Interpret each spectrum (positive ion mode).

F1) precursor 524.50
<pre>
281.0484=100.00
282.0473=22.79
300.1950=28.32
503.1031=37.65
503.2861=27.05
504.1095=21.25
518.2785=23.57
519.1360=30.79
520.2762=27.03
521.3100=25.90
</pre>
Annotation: Reads as siloxane background ion. This scan alone may not settle the call. Eluted at 13.6 min.

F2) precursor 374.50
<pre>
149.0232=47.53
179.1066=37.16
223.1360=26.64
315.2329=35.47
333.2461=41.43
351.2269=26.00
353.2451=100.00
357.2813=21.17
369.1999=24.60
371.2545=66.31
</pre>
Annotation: Reads as siloxane background ion. This scan alone may not settle the call. Eluted at 13.6 min.

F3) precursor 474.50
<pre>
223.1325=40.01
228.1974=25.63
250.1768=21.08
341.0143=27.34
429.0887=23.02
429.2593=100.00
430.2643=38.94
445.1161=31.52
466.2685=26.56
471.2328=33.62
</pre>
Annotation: Reads as siloxane background ion. This scan alone may not settle the call. Eluted at 13.6 min.

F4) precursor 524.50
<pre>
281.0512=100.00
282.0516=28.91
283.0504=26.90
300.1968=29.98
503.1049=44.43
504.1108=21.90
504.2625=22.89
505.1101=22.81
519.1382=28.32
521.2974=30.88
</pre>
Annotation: Reads as siloxane background ion. This scan alone may not settle the call. Eluted at 13.6 min.

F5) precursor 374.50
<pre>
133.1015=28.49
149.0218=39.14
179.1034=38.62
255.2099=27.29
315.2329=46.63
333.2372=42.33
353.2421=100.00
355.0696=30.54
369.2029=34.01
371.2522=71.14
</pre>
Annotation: Reads as siloxane background ion. This scan alone may not settle the call. Eluted at 13.6 min.

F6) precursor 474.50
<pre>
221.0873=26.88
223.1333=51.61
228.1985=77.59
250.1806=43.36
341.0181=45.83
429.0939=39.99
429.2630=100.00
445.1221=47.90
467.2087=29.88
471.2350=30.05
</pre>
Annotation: Reads as siloxane background ion. This scan alone may not settle the call. Eluted at 13.6 min.

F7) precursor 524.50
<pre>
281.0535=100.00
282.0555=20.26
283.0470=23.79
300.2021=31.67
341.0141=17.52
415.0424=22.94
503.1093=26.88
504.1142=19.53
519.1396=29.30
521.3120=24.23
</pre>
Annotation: Reads as siloxane background ion. This scan alone may not settle the call. Eluted at 13.6 min.

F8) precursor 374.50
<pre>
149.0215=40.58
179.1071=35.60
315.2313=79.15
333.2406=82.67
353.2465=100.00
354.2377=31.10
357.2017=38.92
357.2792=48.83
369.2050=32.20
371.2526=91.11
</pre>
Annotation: Reads as siloxane background ion. This scan alone may not settle the call. Eluted at 13.6 min.

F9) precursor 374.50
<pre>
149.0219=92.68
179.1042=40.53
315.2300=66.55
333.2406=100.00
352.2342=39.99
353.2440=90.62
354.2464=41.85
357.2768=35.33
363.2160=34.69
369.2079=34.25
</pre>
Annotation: Reads as siloxane background ion. This scan alone may not settle the call. Eluted at 13.6 min.

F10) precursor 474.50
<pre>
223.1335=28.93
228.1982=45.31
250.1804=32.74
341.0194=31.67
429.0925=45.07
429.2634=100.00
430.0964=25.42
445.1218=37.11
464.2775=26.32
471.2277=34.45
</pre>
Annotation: Reads as siloxane background ion. This scan alone may not settle the call. Eluted at 13.6 min.

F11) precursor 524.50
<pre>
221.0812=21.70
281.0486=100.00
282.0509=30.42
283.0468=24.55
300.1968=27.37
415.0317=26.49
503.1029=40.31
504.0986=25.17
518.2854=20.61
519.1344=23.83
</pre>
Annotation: Reads as siloxane background ion. This scan alone may not settle the call. Eluted at 13.6 min.

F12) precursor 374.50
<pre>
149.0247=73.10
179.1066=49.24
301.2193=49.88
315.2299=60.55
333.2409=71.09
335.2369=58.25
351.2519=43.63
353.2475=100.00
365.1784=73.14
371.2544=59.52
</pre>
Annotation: Reads as siloxane background ion. This scan alone may not settle the call. Eluted at 13.6 min.

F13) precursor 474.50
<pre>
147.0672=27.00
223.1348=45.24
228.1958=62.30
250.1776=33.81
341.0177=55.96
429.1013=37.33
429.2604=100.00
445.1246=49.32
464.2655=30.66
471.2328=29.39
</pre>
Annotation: Reads as siloxane background ion. This scan alone may not settle the call. Eluted at 13.6 min.

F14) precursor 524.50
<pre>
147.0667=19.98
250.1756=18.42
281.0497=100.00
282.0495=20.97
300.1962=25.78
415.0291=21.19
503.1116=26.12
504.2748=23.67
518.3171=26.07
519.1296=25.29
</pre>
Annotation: Reads as siloxane background ion. This scan alone may not settle the call. Eluted at 13.6 min.

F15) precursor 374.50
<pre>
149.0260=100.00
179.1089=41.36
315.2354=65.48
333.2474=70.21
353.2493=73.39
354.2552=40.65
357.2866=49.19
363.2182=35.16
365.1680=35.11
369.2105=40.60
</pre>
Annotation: Reads as siloxane background ion. This scan alone may not settle the call. Eluted at 13.6 min.

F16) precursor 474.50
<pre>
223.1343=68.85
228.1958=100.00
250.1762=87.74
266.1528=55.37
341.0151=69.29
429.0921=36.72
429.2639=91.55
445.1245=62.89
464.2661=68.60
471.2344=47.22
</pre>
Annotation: Reads as siloxane background ion. This scan alone may not settle the call. Eluted at 13.6 min.

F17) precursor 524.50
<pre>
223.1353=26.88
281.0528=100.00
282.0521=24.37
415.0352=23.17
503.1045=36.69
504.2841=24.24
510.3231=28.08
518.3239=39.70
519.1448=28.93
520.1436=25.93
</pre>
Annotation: Reads as siloxane background ion. This scan alone may not settle the call. Eluted at 13.6 min.

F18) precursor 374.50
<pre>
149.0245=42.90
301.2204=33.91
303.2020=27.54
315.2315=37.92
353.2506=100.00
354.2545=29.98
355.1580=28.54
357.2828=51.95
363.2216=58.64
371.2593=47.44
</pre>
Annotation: Reads as siloxane background ion. This scan alone may not settle the call. Eluted at 13.7 min.

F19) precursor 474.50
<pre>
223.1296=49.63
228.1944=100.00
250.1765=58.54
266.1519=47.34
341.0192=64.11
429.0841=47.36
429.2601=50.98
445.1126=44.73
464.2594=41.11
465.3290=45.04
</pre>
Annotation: Reads as siloxane background ion. This scan alone may not settle the call. Eluted at 13.7 min.

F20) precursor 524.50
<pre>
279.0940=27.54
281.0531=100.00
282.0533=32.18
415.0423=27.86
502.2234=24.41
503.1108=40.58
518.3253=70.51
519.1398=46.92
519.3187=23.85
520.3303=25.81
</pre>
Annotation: Reads as siloxane background ion. This scan alone may not settle the call. Eluted at 13.7 min.

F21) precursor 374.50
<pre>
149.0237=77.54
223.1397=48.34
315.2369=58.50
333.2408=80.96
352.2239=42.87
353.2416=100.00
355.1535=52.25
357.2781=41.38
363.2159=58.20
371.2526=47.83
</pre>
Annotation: Reads as siloxane background ion. This scan alone may not settle the call. Eluted at 13.7 min.

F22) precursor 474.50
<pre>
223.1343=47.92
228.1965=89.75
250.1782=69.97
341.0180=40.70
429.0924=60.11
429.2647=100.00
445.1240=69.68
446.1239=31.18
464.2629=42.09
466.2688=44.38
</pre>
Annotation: Reads as siloxane background ion. This scan alone may not settle the call. Eluted at 13.7 min.

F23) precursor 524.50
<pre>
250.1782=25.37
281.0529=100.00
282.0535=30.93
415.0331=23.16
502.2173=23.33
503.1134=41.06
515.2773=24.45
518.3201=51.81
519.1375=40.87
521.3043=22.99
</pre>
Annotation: Reads as siloxane background ion. This scan alone may not settle the call. Eluted at 13.7 min.

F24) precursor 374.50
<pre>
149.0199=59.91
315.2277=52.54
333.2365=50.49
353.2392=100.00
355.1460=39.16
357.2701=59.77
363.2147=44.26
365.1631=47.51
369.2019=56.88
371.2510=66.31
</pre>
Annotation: Reads as siloxane background ion. This scan alone may not settle the call. Eluted at 13.7 min.

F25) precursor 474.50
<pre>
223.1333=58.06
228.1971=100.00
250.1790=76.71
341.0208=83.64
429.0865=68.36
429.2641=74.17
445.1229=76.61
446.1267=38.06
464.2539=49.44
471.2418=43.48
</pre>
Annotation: Reads as siloxane background ion. This scan alone may not settle the call. Eluted at 13.7 min.

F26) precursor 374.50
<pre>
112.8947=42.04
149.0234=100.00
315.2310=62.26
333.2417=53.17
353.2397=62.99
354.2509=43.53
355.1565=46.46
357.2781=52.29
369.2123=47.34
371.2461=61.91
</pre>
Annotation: Reads as siloxane background ion. This scan alone may not settle the call. Eluted at 13.7 min.

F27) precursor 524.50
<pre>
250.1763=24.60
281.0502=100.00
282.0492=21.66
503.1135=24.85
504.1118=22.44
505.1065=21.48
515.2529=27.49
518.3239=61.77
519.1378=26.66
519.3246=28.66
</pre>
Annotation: Reads as siloxane background ion. This scan alone may not settle the call. Eluted at 13.7 min.

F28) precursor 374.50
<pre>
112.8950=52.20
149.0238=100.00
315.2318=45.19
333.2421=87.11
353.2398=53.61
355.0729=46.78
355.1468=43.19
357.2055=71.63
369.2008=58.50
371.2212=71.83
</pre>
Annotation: Reads as siloxane background ion. This scan alone may not settle the call. Eluted at 13.7 min.

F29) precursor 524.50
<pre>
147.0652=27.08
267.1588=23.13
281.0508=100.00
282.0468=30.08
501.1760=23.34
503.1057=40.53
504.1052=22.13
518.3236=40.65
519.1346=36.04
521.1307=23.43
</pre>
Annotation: Reads as siloxane background ion. This scan alone may not settle the call. Eluted at 13.7 min.

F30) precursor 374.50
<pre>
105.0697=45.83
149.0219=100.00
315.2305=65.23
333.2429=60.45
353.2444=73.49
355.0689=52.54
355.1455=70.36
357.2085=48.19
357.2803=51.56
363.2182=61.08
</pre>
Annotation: Reads as siloxane background ion. This scan alone may not settle the call. Eluted at 13.7 min.

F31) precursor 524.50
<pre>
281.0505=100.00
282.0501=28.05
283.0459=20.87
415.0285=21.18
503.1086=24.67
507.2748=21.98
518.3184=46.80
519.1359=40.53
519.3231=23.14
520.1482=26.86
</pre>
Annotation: Reads as siloxane background ion. This scan alone may not settle the call. Eluted at 13.7 min.

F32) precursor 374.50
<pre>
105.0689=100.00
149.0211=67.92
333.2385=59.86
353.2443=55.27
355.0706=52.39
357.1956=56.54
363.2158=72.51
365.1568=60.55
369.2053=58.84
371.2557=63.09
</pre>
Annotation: Reads as siloxane background ion. This scan alone may not settle the call. Eluted at 13.7 min.

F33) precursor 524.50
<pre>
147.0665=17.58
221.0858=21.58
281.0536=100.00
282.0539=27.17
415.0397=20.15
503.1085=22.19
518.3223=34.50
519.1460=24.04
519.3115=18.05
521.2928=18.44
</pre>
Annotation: Reads as siloxane background ion. This scan alone may not settle the call. Eluted at 13.7 min.

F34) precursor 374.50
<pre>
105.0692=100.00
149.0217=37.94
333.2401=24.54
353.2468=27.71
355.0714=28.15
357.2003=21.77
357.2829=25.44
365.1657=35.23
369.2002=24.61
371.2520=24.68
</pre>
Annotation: Reads as siloxane background ion. This scan alone may not settle the call. Eluted at 13.7 min.

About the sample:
Source: Homo sapiens
MS platform: TripleTOF 5600+
Study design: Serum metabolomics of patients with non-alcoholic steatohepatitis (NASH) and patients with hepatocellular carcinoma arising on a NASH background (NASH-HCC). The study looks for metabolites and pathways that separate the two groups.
Clinical group: NASH without carcinoma
Method: SWATH positive mode
Material: serum
Data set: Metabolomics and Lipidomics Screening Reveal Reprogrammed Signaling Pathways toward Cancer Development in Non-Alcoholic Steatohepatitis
Tags: NASH, HCC, Cancer, Metabolomics
